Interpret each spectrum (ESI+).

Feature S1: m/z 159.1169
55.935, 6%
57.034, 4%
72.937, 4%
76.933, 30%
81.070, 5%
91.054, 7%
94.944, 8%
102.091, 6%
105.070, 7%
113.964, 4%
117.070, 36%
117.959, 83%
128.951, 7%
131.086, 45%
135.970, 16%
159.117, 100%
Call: Ion formula C12H15+; adduct and structure open. It comes off at 344 s.

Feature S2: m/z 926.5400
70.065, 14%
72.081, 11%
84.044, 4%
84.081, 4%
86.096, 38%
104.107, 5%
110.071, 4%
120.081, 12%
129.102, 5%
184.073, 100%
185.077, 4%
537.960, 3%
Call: By mass alone: 120.081 C8H10N+, 86.096 C5H12N+, 72.081 C4H10N+, 70.065 C4H8N+. Formula: undetermined. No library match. It comes off at 346 s.

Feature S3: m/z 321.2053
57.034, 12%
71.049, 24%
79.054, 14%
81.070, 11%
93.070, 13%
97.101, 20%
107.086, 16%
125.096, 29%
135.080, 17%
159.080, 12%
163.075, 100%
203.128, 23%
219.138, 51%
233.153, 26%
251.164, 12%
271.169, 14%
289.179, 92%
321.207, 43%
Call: Tentatively the lipid FA 18:5;O2 methyl ester (C19H28O4, [M+H]+). It comes off at 348 s.
Fragment ions: 57.034 C3H5O+; 71.049 C4H7O+; 79.054 C6H7+; 81.070 C6H9+; 93.070 C7H9+; 97.101 C7H13+; 107.086 C8H11+; 125.096 C8H13O+ (C11H16O3 lost); 135.080 C9H11O+ (C10H18O3 lost); 159.080 C11H11O+ (C8H18O3 lost); 163.075 C10H11O2+ (C9H18O2 lost); 203.128 C10H19O4+ (C9H10 lost); 219.138 C14H19O2+ (C5H10O2 lost); 233.153 C15H21O2+ (C4H8O2 lost); 251.164 C15H23O3+ (C4H6O lost); 271.169 C18H23O2+ (CH6O2 lost); 289.179 C18H25O3+ (CH4O lost); 321.207 precursor

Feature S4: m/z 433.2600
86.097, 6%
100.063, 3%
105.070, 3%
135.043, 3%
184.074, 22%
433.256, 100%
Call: Ranked ion formulas (unconfirmed): C26H33N4O2+ (100% of fragment height). If right, neutral C26H32N4O2, [M+H]+. If C26H33N4O2+: main product ions: 135.043 C8H7O2+, 105.070 C8H9+, 86.097 C5H12N+. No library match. It comes off at 357 s.

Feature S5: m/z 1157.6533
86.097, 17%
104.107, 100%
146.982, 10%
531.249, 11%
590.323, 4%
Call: Ion formula probably C60H100N2NaO14P2+. It comes off at 363 s.
Fragment ions: 86.097 C5H12N+; 104.107 C5H14NO+; 146.982 C2H5NaO4P+

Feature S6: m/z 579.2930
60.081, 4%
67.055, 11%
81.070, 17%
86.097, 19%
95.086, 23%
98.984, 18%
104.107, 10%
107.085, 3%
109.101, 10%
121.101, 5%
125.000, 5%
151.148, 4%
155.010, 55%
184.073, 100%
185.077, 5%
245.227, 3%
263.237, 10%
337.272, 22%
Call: By mass alone: 109.101 C8H13+, 104.107 C5H14NO+, 95.086 C7H11+, 86.097 C5H12N+, 81.070 C6H9+, 67.055 C5H7+. Formula: undetermined. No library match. It comes off at 364 s.

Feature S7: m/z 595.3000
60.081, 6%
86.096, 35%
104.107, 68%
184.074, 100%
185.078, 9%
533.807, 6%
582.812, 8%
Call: By mass alone: 104.107 C5H14NO+, 86.096 C5H12N+, 60.081 C3H10N+. Often a marker: 104.107 (choline); isomers are possible. Formula: undetermined. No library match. It comes off at 364 s.

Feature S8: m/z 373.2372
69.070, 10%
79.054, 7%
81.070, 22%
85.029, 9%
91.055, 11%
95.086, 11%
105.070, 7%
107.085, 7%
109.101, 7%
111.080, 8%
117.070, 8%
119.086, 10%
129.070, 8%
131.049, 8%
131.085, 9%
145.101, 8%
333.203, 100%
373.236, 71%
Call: Ion formula probably C23H33O4+. It comes off at 364 s.

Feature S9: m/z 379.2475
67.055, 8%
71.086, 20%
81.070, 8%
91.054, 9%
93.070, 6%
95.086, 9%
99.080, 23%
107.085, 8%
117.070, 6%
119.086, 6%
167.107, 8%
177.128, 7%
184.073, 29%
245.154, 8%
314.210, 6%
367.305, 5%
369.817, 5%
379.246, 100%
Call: By mass alone: 119.086 C9H11+, 117.070 C9H9+, 107.085 C8H11+, 99.080 C6H11O+, 95.086 C7H11+, 93.070 C7H9+, 91.054 C7H7+, 81.070 C6H9+, 71.086 C5H11+, 67.055 C5H7+. Often a marker: 91.054 (benzyl or tropylium); isomers are possible. Formula: undetermined. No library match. It comes off at 365 s.

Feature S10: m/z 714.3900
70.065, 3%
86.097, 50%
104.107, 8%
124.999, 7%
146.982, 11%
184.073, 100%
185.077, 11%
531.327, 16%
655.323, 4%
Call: By mass alone: 104.107 C5H14NO+, 86.097 C5H12N+. Formula: undetermined. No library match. It comes off at 379 s.

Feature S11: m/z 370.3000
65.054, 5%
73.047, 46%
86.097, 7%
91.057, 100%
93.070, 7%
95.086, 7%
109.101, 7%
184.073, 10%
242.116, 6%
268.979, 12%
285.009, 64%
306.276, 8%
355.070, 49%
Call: Likely siloxane background ion. It comes off at 406 s.

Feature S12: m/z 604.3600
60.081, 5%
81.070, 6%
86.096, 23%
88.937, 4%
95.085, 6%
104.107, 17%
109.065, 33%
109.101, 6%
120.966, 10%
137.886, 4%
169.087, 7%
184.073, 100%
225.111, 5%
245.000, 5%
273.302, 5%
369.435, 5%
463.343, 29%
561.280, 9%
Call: Ion formula probably C30H55NO9P+. It comes off at 415 s.
Fragment ions: 60.081 C3H10N+; 81.070 C6H9+; 86.096 C5H12N+; 95.085 C7H11+; 104.107 C5H14NO+; 109.065 C7H9O+; 109.101 C8H13+; 169.087 C9H13O3+; 184.073 C5H15NO4P+; 225.111 C12H17O4+; 463.343 C28H47O5+ (C2H8NO4P lost)

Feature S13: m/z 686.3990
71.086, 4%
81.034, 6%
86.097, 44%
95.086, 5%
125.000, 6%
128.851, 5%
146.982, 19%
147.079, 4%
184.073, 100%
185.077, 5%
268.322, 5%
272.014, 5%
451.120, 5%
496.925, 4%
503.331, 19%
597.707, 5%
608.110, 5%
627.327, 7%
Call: Ion formula probably C33H62NNaO10P+. It comes off at 427 s.
Fragment ions: 81.034 C5H5O+; 86.097 C5H12N+; 95.086 C7H11+; 146.982 C2H5NaO4P+; 272.014 C4H12NNaO9P+; 627.327 C30H53NaO10P+ (C3H9N lost)

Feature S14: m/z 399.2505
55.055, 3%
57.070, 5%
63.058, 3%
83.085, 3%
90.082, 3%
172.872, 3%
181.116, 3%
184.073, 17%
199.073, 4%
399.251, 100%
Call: Ranked ion formulas (unconfirmed): C18H40O7P+ (64% of fragment height); C23H36NaO4+ (64% of fragment height). If right, neutral C18H39O7P, [M+H]+. If C18H40O7P+: main product ions: 199.073 C6H16O5P+, 83.085 C6H11+, 57.070 C4H9+, 55.055 C4H7+. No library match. It comes off at 428 s.

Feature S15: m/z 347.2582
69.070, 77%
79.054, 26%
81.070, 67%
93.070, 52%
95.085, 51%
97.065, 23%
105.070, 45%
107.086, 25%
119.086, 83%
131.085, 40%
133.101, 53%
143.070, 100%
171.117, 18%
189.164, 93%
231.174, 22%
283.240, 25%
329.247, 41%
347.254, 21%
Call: Tentatively the lipid FA 22:5;O (C22H34O3, [M+H]+). It comes off at 437 s.
Fragment ions: 69.070 C5H9+; 79.054 C6H7+; 81.070 C6H9+; 93.070 C7H9+; 95.085 C7H11+; 97.065 C6H9O+; 105.070 C8H9+; 107.086 C8H11+; 119.086 C9H11+; 131.085 C10H11+; 133.101 C10H13+; 143.070 C7H11O3+; 171.117 C13H15+ (C9H20O3 lost); 189.164 C14H21+ (C8H14O3 lost); 231.174 C16H23O+ (C6H12O2 lost); 329.247 C22H33O2+ (H2O lost); 347.254 precursor

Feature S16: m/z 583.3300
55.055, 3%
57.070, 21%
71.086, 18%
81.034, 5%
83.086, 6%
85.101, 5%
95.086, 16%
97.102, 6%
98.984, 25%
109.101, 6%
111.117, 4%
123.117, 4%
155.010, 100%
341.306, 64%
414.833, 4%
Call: By mass alone: 109.101 C8H13+, 97.102 C7H13+, 95.086 C7H11+, 85.101 C6H13+, 83.086 C6H11+, 81.034 C5H5O+, 71.086 C5H11+, 57.070 C4H9+. Ranked ion formulas (unconfirmed): C25H52NaO13+ (96% of fragment height); C31H53O6P2+ (96% of fragment height). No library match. It comes off at 453 s.

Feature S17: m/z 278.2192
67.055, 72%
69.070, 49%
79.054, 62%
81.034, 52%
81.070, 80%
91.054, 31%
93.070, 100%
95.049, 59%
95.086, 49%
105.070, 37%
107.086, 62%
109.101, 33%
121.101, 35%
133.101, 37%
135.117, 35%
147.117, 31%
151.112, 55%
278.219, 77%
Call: Ion formula C18H29O2+; adduct and structure open. What was isolated is the M+1 isotope of that ion. It comes off at 454 s.

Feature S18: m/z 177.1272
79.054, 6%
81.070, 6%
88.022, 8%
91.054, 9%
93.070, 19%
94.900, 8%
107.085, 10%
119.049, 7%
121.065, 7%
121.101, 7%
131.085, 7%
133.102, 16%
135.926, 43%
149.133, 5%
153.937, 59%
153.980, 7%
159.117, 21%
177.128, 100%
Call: Ion formula C12H17O+; adduct and structure open. It comes off at 456 s.

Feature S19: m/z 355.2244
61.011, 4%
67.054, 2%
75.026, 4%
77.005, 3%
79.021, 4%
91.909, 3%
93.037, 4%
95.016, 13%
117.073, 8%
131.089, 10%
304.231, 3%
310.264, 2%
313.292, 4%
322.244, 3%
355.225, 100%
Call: Ion formula C21H32NaO3+; adduct and structure open. Another ion of the same compound would help confirm this. It comes off at 466 s.

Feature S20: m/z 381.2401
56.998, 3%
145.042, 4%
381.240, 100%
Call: Ion formula probably C18H38O6P+. Another ion of the same compound would help confirm this. It comes off at 467 s.

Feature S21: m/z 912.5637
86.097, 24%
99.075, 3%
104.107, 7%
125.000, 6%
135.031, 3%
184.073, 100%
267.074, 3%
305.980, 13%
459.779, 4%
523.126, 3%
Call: By mass alone: 104.107 C5H14NO+, 86.097 C5H12N+. Formula: undetermined. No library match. It comes off at 492 s.

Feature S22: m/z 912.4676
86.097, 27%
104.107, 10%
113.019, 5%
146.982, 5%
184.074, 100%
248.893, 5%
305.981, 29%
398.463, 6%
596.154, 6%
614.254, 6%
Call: By mass alone: 104.107 C5H14NO+, 86.097 C5H12N+. Formula: undetermined. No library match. It comes off at 497 s.

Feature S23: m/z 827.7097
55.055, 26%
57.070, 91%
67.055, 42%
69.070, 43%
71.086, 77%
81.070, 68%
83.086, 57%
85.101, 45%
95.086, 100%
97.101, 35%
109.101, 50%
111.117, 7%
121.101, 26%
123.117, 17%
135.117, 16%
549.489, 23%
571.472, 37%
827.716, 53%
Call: By mass alone: 135.117 C10H15+, 123.117 C9H15+, 121.101 C9H13+, 111.117 C8H15+, 109.101 C8H13+, 97.101 C7H13+, 95.086 C7H11+, 85.101 C6H13+, 83.086 C6H11+, 81.070 C6H9+, 71.086 C5H11+, 69.070 C5H9+, 67.055 C5H7+, 57.070 C4H9+, 55.055 C4H7+. Formula: undetermined. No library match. It comes off at 662 s.

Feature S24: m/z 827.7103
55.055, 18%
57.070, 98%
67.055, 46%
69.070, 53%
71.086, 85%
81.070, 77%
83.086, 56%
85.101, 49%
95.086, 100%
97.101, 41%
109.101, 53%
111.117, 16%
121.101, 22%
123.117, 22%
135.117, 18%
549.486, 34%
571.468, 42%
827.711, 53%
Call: C51H96NaO6+; most likely C51H96O6 as [M+Na]+. No structure assigned. Class: Glycerolipids. It comes off at 692 s.
Fragment ions: 55.055 C4H7+; 57.070 C4H9+; 67.055 C5H7+; 69.070 C5H9+; 71.086 C5H11+; 81.070 C6H9+; 83.086 C6H11+; 85.101 C6H13+; 95.086 C7H11+; 97.101 C7H13+; 109.101 C8H13+; 111.117 C8H15+; 121.101 C9H13+; 123.117 C9H15+; 135.117 C10H15+; 571.468 C35H64NaO4+; 827.711 precursor

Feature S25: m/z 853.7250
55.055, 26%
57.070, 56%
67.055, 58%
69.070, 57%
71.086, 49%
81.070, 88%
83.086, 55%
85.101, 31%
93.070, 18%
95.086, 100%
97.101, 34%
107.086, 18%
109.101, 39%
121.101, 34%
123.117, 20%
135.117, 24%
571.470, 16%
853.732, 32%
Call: C53H98NaO6+; most likely C53H98O6 as [M+Na]+. No structure assigned. It comes off at 699 s.
Fragment ions: 55.055 C4H7+; 57.070 C4H9+; 67.055 C5H7+; 69.070 C5H9+; 71.086 C5H11+; 81.070 C6H9+; 83.086 C6H11+; 85.101 C6H13+; 93.070 C7H9+; 95.086 C7H11+; 97.101 C7H13+; 107.086 C8H11+; 109.101 C8H13+; 121.101 C9H13+; 123.117 C9H15+; 135.117 C10H15+; 571.470 C35H64NaO4+; 853.732 precursor

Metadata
Source: Mus musculus
Acquired on: Q Exactive
Preparation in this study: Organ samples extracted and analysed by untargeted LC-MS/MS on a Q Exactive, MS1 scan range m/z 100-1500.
Sample: sex: female; material: heart
Dataset: ABX 3D Mouse Plates 22-28
